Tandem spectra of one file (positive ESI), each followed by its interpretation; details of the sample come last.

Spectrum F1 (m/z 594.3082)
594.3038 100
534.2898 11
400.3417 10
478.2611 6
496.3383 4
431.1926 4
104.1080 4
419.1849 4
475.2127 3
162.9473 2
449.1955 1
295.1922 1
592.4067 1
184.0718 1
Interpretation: Precursor loses C2H4O2 to 534.2898. Fragments with one fitting formula: 104.1080 C5H14NO+. Often a marker: 104.1080 (choline); isomers are possible. Eluted at 94 s.

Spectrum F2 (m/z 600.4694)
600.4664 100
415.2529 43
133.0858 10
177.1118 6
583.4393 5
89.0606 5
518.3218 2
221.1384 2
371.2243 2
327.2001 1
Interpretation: Tentatively Polidocanol, CCCCCCCCCCCCOCCOCCOCCOCCOCCOCCOCCOCCOCCO or a related isomer (C30H62O10, [M+NH4]+). Class: Organooxygen compounds. Eluted at 98 s.
Fragment ions: 600.4664 C30H66NO10+ (precursor) | 583.4393 C30H63O10+ loss of NH3 | 415.2529 C18H39O10+ loss of C12H27N | 221.1384 C10H21O5+ | 177.1118 C8H17O4+ | 133.0858 C6H13O3+ | 89.0606 C4H9O2+
Ranked candidates for C30H62O10 [M+NH4]+: Polidocanol, CCCCCCCCCCCCOCCOCCOCCOCCOCCOCCOCCOCCOCCO: 65% | CCCCCCCCCCC(C)OCCOCCOCCOCCOCCOCCOCCOCCOCCO (in silico): 3% | not listed: 32%

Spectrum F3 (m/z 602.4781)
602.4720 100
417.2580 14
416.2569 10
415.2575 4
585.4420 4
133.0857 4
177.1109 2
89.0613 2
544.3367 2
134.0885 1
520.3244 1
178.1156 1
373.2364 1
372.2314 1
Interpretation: Ion formula probably C30H66NO10+. The selected precursor is its M+2 isotope peak. Eluted at 99 s.

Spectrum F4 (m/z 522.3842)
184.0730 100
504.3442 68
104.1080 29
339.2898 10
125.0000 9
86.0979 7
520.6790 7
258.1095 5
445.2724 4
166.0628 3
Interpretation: Fragments with one fitting formula: 104.1080 C5H14NO+, 86.0979 C5H12N+. Often a marker: 104.1080 (choline); isomers are possible. Eluted at 111 s.

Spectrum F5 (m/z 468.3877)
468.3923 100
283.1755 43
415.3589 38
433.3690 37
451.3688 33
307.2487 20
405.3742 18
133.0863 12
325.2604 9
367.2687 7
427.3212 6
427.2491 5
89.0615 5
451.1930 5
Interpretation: Ion formula probably C24H54NO7+. The call may need more than this one scan. Eluted at 192 s.

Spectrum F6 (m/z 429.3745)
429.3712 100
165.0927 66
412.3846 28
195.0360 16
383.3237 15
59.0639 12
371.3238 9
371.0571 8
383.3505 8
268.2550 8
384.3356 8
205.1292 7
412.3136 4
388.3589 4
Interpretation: Ion formula probably C29H49O2+. A better scan would help confirm this. Eluted at 310 s.

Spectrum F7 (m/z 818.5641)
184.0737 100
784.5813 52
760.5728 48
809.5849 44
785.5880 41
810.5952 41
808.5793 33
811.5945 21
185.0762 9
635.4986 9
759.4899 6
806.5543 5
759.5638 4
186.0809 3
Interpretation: Ion formula probably C47H81NO8P+. Eluted at 396 s.

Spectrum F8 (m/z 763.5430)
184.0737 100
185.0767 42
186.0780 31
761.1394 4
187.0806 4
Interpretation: Ion formula probably C44H77NO7P+. The selected precursor is its M+1 isotope peak. Eluted at 408 s.

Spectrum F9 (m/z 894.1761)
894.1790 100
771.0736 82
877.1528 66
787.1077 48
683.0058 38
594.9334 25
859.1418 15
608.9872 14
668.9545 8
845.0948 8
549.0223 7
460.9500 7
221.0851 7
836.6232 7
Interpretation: Precursor loses NH3 to 877.1528, H2O + NH3 to 859.1418. Eluted at 449 s.

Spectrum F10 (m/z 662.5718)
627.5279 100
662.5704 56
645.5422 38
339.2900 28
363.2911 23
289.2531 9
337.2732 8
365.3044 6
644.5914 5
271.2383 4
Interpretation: Composition C41H76NO5+; not identified further. Eluted at 476 s.

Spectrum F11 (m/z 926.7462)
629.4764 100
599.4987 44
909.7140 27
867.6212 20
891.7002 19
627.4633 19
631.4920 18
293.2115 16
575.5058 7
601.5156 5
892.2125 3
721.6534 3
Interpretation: Ion formula probably C57H100NO8+. Eluted at 513 s.
Fragment ions: 909.7140 C57H97O8+ loss of NH3 | 631.4920 C39H67O6+ | 629.4764 C39H65O6+ | 627.4633 C39H63O6+ | 575.5058 C37H67O4+ | 293.2115 C18H29O3+

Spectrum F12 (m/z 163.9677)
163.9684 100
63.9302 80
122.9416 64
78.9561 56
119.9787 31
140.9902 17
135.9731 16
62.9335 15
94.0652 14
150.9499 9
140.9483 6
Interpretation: Reads as inorganic or metal-containing ion. Eluted at 532 s.

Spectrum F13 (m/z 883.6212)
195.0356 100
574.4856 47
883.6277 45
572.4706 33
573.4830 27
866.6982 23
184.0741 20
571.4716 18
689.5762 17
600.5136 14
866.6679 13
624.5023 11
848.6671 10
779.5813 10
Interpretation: Ion formula probably C55H88KO6+. Another ion of the same compound would help confirm this. Eluted at 559 s.
Fragment ions: 883.6277 C55H88KO6+ (precursor) | 779.5813 C51H80KO3+ loss of C4H8O3 | 689.5762 C43H77O6+ loss of C12H11K | 624.5023 C43H69K+• | 600.5136 C39H68O4+• | 574.4856 C39H67K+• | 573.4830 C39H66K+ | 572.4706 C39H65K+• | 571.4716 C37H63O4+ | 184.0741 C9H12O4+•

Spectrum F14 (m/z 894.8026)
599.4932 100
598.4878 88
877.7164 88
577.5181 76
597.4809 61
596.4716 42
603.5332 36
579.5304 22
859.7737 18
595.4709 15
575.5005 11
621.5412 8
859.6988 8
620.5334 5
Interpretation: Ion formula probably C55H106NO7+. The selected precursor is its M+2 isotope peak. Eluted at 581 s.

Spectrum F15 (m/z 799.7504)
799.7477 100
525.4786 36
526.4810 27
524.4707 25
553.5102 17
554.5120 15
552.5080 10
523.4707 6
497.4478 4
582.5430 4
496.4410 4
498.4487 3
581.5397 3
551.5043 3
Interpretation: Ion formula probably C48H99N2O6+. Another ion of the same compound would help confirm this. Eluted at 621 s.
Fragment ions: 799.7477 C48H99N2O6+ (precursor) | 582.5430 C36H72NO4+ | 554.5120 C34H68NO4+ | 526.4810 C32H64NO4+

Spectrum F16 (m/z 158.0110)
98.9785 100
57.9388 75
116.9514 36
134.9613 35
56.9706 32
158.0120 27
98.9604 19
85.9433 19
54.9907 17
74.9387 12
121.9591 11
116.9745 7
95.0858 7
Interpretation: Reads as inorganic or metal-containing ion. Eluted at 672 s.

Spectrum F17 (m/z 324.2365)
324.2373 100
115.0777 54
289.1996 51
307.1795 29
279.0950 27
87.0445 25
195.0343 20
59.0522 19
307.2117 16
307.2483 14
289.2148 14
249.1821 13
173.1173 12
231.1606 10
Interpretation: Precursor loses NH3 to 307.2117, H2O + NH3 to 289.1996. Fragments with one fitting formula: 87.0445 C4H7O2+. Eluted at 690 s.

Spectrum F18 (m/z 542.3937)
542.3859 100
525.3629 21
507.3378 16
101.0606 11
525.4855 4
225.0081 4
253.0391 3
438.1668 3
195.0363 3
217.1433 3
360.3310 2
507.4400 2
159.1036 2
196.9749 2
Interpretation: Fragments with one fitting formula: 101.0606 C5H9O2+. Eluted at 808 s.

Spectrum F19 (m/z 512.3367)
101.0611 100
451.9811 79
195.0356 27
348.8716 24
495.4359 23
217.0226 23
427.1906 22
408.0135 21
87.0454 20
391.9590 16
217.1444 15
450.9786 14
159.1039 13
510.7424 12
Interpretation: Fragments with one fitting formula: 101.0611 C5H9O2+, 87.0454 C4H7O2+. Eluted at 841 s.

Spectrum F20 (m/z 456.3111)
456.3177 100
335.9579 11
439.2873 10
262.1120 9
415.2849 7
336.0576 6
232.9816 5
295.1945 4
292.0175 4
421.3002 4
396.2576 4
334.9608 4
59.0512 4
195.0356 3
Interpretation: Precursor loses NH3 to 439.2873. Eluted at 1064 s.

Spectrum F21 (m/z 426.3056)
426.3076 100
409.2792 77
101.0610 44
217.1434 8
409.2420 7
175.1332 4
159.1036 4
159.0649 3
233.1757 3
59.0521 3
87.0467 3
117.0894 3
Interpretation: Ion formula probably C20H44NO8+. The call may need more than this one scan. Eluted at 1130 s.
Fragment ions: 426.3076 C20H44NO8+ (precursor) | 409.2792 C20H41O8+ loss of NH3 | 233.1757 C12H25O4+ loss of C8H19NO4 | 217.1434 C11H21O4+ | 175.1332 C9H19O3+ | 159.0649 C7H11O4+ | 101.0610 C5H9O2+

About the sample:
Method: positive mode
Run type: pooled QC
Dataset: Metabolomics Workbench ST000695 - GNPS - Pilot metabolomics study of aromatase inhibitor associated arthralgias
